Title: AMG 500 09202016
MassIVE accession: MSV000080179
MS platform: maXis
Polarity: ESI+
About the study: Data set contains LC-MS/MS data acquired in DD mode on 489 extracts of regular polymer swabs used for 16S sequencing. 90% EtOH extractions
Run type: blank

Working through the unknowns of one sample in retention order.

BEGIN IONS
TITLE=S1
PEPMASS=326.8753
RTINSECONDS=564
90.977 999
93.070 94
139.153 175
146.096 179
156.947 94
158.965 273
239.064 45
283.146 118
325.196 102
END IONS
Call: Not annotated.

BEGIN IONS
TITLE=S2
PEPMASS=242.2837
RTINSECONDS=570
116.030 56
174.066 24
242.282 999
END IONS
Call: Best ion formula, uncertain: C16H36N+. A better scan would help confirm this.

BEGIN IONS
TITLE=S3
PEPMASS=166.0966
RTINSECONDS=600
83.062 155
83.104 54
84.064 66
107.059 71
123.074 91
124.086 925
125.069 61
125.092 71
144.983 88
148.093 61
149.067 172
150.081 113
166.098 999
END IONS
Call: Best ion formula, uncertain: C8H12N3O+. A better scan would help confirm this. Estimated probability 0.50.
Peaks: m/z 107.059 C6H7N2+ (loss of C2H5NO); m/z 124.086 C6H10N3+ (loss of C2H2O); m/z 166.098 precursor

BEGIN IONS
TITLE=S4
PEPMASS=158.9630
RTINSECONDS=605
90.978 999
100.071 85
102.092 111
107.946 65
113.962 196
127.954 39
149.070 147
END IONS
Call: Likely inorganic or metal-containing ion. Estimated probability 0.80.

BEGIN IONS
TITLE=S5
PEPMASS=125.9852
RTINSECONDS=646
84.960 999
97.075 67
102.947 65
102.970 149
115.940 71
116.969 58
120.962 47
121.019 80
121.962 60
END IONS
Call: Reads as calcium adduct ion (CaC3H4NO2+). A better scan would help confirm this. Estimated probability 0.68.

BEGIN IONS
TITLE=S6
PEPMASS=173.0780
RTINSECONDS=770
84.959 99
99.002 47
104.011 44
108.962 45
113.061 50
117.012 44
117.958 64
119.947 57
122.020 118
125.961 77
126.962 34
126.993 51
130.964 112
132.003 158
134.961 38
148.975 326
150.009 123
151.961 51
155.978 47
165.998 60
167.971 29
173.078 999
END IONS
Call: Likely inorganic or metal-containing ion. A better scan would help confirm this. Estimated probability 0.67.

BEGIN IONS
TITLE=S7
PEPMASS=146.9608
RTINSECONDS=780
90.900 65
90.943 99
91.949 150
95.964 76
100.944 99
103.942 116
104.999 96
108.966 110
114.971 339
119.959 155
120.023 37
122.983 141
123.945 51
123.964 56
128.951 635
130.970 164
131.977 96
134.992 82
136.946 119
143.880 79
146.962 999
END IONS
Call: Likely inorganic or metal-containing ion. A better scan would help confirm this. Estimated probability 0.76.
